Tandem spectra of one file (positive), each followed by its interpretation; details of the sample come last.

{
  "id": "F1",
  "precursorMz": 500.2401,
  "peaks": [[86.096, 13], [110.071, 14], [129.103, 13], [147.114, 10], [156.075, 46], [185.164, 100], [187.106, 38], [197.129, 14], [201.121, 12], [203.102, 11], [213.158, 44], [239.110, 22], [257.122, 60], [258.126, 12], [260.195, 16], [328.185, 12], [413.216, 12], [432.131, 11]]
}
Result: Small ions: 129.103 C6H13N2O+, 86.096 C5H12N+. Formula: undetermined. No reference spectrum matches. Observed at 2.7 min.

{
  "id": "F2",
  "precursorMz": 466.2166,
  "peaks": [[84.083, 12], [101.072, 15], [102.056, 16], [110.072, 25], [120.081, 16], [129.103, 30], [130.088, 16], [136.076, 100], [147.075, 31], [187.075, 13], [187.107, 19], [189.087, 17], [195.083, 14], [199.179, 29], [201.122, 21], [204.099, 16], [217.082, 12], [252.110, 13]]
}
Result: Small ions: 147.075 C5H11N2O3+, 136.076 C8H10NO+, 120.081 C8H10N+. Often a marker: 136.076 (tyrosine immonium), 120.081 (phenylalanine immonium); isomers are possible. Formula: undetermined. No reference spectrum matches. Observed at 2.7 min.

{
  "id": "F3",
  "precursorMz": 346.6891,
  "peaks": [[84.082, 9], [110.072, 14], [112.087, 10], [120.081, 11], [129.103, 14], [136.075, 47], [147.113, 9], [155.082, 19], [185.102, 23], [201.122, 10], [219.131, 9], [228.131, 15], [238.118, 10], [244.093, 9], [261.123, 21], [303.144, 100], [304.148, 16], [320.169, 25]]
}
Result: Small ions: 129.103 C6H13N2O+, 120.081 C8H10N+. Formula: undetermined. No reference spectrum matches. Observed at 2.8 min.

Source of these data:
Sample origin: Mus musculus
Acquired on: maXis 4G
Study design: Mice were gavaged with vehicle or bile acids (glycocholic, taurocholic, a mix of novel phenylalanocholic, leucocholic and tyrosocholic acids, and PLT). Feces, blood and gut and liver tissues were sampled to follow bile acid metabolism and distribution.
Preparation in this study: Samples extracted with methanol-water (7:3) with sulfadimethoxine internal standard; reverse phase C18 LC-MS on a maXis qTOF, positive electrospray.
Extract: methanol-water (7:3)
Material: ileum
Treatment: glycocholic acid gavage
Project: Bile acids gavage experiment
